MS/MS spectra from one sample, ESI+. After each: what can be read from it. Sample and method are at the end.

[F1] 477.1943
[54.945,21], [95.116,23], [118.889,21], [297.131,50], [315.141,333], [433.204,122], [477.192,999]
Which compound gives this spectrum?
Ion formula probably C19H34NaO12+. RT = 269 s.
Peak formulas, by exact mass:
- 297.131: C13H22NaO6+
- 315.141: C13H24NaO7+
- 433.204: C18H34NaO10+ loss of CO2
- 477.192: precursor

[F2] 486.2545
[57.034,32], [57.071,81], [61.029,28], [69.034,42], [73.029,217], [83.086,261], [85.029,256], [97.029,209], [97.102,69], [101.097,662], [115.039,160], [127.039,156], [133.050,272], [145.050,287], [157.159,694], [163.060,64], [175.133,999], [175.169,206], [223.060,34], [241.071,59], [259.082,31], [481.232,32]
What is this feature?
Ion formula probably C20H40NO12+. Another ion of the same compound would help confirm this. RT = 273 s.
Peak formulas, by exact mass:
- 57.071: C4H9+
- 69.034: C4H5O+
- 73.029: C3H5O2+
- 83.086: C6H11+
- 85.029: C4H5O2+
- 97.029: C5H5O2+
- 97.102: C7H13+
- 101.097: C6H13O+
- 115.039: C5H7O3+
- 127.039: C6H7O3+
- 133.050: C5H9O4+
- 145.050: C6H9O4+
- 157.159: C10H21O+
- 163.060: C6H11O5+
- 175.133: C9H19O3+
- 175.169: C10H23O2+
- 241.071: C11H13O6+

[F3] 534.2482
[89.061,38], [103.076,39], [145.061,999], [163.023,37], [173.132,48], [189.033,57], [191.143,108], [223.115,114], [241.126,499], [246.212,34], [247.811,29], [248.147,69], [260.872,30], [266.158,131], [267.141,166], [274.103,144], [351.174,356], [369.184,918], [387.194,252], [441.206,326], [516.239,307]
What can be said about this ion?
Formula candidates: C23H40N3O9S+ 0.73. If right, neutral C23H39N3O9S, [M+H]+. Under C23H40N3O9S+: fragments: 516.239 C23H38N3O8S+, 441.206 C21H33N2O6S+, 387.194 C18H31N2O5S+, 369.184 C18H29N2O4S+, 351.174 C18H27N2O3S+, 267.141 C15H23O2S+, 266.158 C15H24NOS+, 248.147 C15H22NS+, 241.126 C13H21O2S+, 223.115 C13H19OS+, 191.143 C13H19O+, 173.132 C13H17+, 145.061 C5H9N2O3+. Precursor loses H2O to 516.239. RT = 272 s

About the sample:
Species named by the depositors: Viridiplantae
MS platform: Orbitrap Fusion
This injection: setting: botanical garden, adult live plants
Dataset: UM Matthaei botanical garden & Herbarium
Tags: Plant peptides
